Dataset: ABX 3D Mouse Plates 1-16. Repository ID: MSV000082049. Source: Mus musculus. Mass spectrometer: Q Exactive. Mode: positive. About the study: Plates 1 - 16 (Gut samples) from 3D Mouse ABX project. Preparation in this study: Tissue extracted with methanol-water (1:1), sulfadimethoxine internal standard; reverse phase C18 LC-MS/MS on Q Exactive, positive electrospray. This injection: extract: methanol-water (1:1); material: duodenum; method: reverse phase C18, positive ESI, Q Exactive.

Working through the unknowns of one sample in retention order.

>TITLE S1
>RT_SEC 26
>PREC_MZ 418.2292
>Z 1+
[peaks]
70.065 <0.343> C4H8N+
72.081 <0.568> C4H10N+
74.060 <0.163> C3H8NO+
84.045 <0.227> C4H6NO+
84.081 <0.251> C5H10N+
86.097 <1.000> C5H12N+
101.071 <0.254> C4H9N2O+
102.055 <0.112> C4H8NO2+
110.071 <0.238> C5H8N3+
129.102 <0.351>
130.050 <0.174> C5H8NO3+
143.118 <0.114> C7H15N2O+
147.076 <0.251> C5H11N2O3+
156.077 <0.122> C6H10N3O2+
159.077 <0.138> C6H11N2O3+
171.113 <0.099> C8H15N2O2+
173.092 <0.110> C7H13N2O3+
173.128 <0.171> C8H17N2O2+
186.087 <0.104> C7H12N3O3+
187.071 <0.150> C7H11N2O4+
187.144 <0.210> C9H19N2O2+
201.087 <0.101> C8H13N2O4+
201.123 <0.135> C9H17N2O3+
204.098 <0.102> C7H14N3O4+
215.139 <0.123> C10H19N2O3+
218.114 <0.107> C8H16N3O4+
228.134 <0.098> C10H18N3O3+
230.114 <0.104> C9H16N3O4+
Call: Best ion formula, uncertain: C17H32N5O7+. This scan alone may not settle the call. Confidence 0.74.

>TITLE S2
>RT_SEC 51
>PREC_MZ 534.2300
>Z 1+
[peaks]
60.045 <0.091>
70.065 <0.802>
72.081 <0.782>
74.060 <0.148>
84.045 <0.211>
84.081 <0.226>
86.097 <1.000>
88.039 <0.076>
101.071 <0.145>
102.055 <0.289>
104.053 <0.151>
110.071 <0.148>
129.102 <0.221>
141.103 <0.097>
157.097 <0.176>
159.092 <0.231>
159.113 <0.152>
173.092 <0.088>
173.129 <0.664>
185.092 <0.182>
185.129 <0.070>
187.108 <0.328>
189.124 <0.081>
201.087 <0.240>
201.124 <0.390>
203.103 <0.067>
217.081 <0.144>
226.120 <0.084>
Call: Small ions: 173.129 C8H17N2O2+, 173.092 C7H13N2O3+, 159.113 C7H15N2O2+, 159.092 C10H11N2+, 157.097 C7H13N2O2+, 141.103 C7H13N2O+, 110.071 C5H8N3+, 102.055 C4H8NO2+, 101.071 C4H9N2O+, 88.039 C3H6NO2+, 86.097 C5H12N+, 84.081 C5H10N+, 84.045 C4H6NO+, 74.060 C3H8NO+, 72.081 C4H10N+, 70.065 C4H8N+, 60.045 C2H6NO+. Possible markers: 159.092 (tryptophan immonium), 86.097 (leucine or isoleucine immonium), 84.081 (lysine or pipecolate immonium). Ranked ion formulas (unconfirmed): C22H36N3O12+ 0.21.

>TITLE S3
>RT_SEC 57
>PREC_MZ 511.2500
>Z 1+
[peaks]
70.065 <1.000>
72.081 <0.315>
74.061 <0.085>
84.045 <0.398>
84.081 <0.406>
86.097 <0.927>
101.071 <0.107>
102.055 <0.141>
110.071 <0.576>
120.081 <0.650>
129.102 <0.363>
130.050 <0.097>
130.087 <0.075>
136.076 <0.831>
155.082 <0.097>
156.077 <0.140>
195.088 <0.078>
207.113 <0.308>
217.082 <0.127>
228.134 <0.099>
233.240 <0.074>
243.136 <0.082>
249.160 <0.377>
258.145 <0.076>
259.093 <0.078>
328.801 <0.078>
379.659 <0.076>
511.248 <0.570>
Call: Small ions: 155.082 C7H11N2O2+, 136.076 C8H10NO+, 130.087 C6H12NO2+, 130.050 C5H8NO3+, 120.081 C8H10N+, 110.071 C5H8N3+, 102.055 C4H8NO2+, 101.071 C4H9N2O+, 86.097 C5H12N+, 84.081 C5H10N+, 84.045 C4H6NO+, 74.061 C3H8NO+, 72.081 C4H10N+, 70.065 C4H8N+. Possible markers: 136.076 (tyrosine immonium), 120.081 (phenylalanine immonium), 110.071 (histidine immonium).
